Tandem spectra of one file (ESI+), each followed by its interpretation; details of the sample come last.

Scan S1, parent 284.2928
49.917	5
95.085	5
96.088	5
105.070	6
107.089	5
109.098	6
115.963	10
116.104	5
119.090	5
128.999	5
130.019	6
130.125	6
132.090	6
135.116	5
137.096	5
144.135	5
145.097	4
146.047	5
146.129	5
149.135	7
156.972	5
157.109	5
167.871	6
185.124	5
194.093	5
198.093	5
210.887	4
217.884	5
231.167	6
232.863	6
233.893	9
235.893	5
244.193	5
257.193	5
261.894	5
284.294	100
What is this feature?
Tentative composition C18H38NO+. A better scan would help confirm this. Observed at 535 s.

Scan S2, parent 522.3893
98.983	7	H4O4P+
104.106	4
142.027	5
155.009	6	C3H8O5P+
184.073	17
350.377	100	C24H48N+ (loss of C3H9O6P)
351.379	33
352.381	6
368.386	34	C24H50NO+ (loss of C3H7O5P)
369.391	5
370.399	3
448.357	8
449.359	3
504.379	9	C27H55NO5P+ (loss of H2O)
505.383	3
522.389	21	C27H57NO6P+ precursor
What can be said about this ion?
Tentatively the lipid LPE O-22:1 (C27H56NO6P, [M+H]+). Observed at 536 s.

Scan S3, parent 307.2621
93.071	24	C7H9+
95.086	94	C7H11+
105.068	54	C8H9+
107.085	41	C8H11+
107.108	13
109.101	100	C8H13+ (loss of C12H22O2)
110.103	13
117.068	17
119.084	14
121.101	37	C9H13+ (loss of C11H22O2)
123.117	18	C9H15+ (loss of C11H20O2)
131.085	47	C10H11+ (loss of C10H24O2)
133.100	41	C10H13+ (loss of C10H22O2)
134.104	15
135.078	33
135.116	47	C10H15+ (loss of C10H20O2)
137.132	20	C10H17+ (loss of C10H18O2)
145.100	31	C11H13+ (loss of C9H22O2)
146.103	18
147.114	26
149.096	27	C10H13O+ (loss of C10H22O)
149.132	44	C11H17+ (loss of C9H18O2)
151.111	13	C10H15O+ (loss of C10H20O)
151.148	18	C11H19+ (loss of C9H16O2)
159.115	35	C12H15+ (loss of C8H20O2)
161.130	30
166.163	16
167.103	17
173.131	61
174.133	24
177.160	16
179.142	18	C12H19O+ (loss of C8H16O)
187.145	21
195.137	15	C12H19O2+ (loss of C8H16)
223.168	17	C14H23O2+ (loss of C6H12)
307.261	24	C20H35O2+ precursor
Identity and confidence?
The ion is C20H35O2+. A better scan would help confirm this. Observed at 543 s.

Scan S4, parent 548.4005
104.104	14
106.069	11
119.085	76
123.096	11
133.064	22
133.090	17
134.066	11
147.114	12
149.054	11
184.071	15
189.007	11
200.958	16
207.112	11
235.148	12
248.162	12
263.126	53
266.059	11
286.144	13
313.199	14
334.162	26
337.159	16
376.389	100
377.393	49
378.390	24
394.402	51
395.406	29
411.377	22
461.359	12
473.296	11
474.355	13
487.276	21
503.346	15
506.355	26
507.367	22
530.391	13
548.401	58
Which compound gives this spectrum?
Precursor loses H2O to 530.391, C3H6 to 506.355. Fragments with one fitting formula: 119.085 C9H11+. Observed at 546 s.

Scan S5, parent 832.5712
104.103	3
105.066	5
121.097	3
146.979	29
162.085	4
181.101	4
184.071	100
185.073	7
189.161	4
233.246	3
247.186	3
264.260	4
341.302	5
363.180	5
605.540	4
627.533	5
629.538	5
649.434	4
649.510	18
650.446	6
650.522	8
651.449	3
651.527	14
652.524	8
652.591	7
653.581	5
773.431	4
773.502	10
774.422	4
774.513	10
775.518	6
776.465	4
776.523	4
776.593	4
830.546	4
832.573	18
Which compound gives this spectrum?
Tentative composition C44H83NO11P+. A better scan would help confirm this. Observed at 546 s.

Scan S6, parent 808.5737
146.980	100	C2H5NaO4P+
184.071	34
465.230	4
603.526	25
604.529	11
625.508	69
626.511	24
627.517	5
749.500	48
750.502	20
751.504	6
808.573	80	C44H84NNaO8P+ precursor
What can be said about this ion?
Tentative composition C44H84NNaO8P+. Class: Glycerophospholipids. A better scan would help confirm this. Observed at 561 s.

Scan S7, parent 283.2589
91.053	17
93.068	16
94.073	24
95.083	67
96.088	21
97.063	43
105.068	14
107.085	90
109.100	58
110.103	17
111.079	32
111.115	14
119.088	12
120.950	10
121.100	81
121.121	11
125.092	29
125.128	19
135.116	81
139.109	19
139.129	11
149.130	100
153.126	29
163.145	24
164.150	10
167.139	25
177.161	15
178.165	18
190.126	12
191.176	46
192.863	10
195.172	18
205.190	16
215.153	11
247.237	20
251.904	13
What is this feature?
Precursor loses 2 H2O to 247.237. Observed at 562 s.

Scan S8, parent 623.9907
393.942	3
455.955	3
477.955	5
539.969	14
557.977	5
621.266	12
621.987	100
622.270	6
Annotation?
Reads as inorganic or metal-containing ion. Observed at 572 s.

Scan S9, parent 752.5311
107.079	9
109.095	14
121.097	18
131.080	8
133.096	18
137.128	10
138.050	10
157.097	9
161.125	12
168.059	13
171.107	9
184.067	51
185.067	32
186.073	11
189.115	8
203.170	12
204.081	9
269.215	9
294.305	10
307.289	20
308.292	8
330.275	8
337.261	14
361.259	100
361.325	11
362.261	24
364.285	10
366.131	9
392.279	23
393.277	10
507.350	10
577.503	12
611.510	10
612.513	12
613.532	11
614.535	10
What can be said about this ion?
Precursor loses C2H8NO4P to 611.510. Fragments with one fitting formula: 133.096 C5H13N2O2+, 131.080 C5H11N2O2+. Observed at 573 s.

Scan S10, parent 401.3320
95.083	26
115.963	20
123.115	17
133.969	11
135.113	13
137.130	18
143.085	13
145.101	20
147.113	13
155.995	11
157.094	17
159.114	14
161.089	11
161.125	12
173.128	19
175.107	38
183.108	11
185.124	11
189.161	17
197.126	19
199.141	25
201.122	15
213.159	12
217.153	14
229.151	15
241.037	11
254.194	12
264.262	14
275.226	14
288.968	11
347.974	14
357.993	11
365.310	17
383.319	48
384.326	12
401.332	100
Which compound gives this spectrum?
Precursor loses H2O to 383.319, 2 H2O to 365.310. Fragments with one fitting formula: 145.101 C11H13+, 143.085 C11H11+. Observed at 574 s.

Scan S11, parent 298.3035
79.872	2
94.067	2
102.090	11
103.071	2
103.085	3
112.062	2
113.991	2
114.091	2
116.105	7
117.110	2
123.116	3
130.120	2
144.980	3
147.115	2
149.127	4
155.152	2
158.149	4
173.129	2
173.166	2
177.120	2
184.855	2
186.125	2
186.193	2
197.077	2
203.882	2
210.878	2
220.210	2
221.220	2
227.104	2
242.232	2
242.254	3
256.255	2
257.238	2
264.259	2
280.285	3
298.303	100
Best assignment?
Precursor loses C3H6 to 256.255. Observed at 575 s.

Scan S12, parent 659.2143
103.042	1
184.048	2	C10H9NaO2+•
186.057	1
205.175	1
227.147	1
239.054	1	C11H11O6+
267.252	1
275.144	1	C11H24NaO6+
323.117	1
334.288	1
336.976	1	C11H6NaO11+
337.996	1
338.989	1
383.294	1
391.122	3
392.125	1
393.027	1
416.269	1
455.092	1
488.016	1
500.686	1
508.190	1
511.182	1
527.132	1	C21H28NaO14+ (loss of C6H12O3)
529.537	1
578.470	1
581.177	2
582.179	1	C23H34O17+•
583.182	3
619.571	1
628.549	1
638.242	1
639.238	1
640.245	2
656.367	1
659.214	100	C27H40NaO17+ precursor
Which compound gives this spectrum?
Tentative composition C27H40NaO17+. Observed at 578 s.

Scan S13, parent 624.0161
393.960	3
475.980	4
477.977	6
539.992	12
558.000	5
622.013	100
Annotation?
Reads as inorganic or metal-containing ion. Observed at 589 s.

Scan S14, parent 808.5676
124.997	3
146.979	100	C3HNO6+•
184.070	100
185.074	5
263.231	3
465.228	6
603.521	26
604.526	10
605.531	3
625.505	66
626.506	27
627.512	7
749.493	59	C39H74O11P+ (loss of C3H9N)
750.498	28
751.499	6
808.567	74	C42H83NO11P+ precursor
What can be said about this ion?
Tentative composition C42H83NO11P+. A better scan would help confirm this. Observed at 593 s.
Chance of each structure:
CCCCCCCCCCCCCCCC(=O)OCC(COP(=O)([O-])OCC[N+](C)(C)C)OC(=O)CCCCCCCC1OOC(CCCCCCCC)O1 as [M+H]+: 0.29
CCCCCCCCCCCCCCCC(=O)OCC(COP(=O)(O)OCC[N+](C)(C)C)OC(=O)CCCCCCCC1OOOC1CCCCCCCC as [M]+: 0.03
other: 0.68

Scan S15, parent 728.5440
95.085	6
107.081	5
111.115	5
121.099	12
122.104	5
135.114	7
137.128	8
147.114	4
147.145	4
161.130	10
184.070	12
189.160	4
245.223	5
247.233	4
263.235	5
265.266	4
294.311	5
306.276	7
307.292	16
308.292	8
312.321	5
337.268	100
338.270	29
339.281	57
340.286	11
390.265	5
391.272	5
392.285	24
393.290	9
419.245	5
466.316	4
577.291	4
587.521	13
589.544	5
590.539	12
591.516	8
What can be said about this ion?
Precursor loses C2H8NO4P to 587.521. Fragments with one fitting formula: 95.085 C7H11+. Observed at 595 s.

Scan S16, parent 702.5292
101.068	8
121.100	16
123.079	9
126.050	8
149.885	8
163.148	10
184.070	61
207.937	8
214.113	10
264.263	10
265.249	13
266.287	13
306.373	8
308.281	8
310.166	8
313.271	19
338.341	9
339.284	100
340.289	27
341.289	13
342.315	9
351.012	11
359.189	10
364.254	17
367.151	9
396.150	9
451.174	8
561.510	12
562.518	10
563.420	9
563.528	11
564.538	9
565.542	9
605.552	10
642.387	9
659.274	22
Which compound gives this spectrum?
Precursor loses C2H8NO4P to 561.510. Fragments with one fitting formula: 163.148 C12H19+. Observed at 597 s.

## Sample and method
Organism: Homo sapiens
Instrument: maXis
Method: organic extract, maXis
Material: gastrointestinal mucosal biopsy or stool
Project: Human dataset
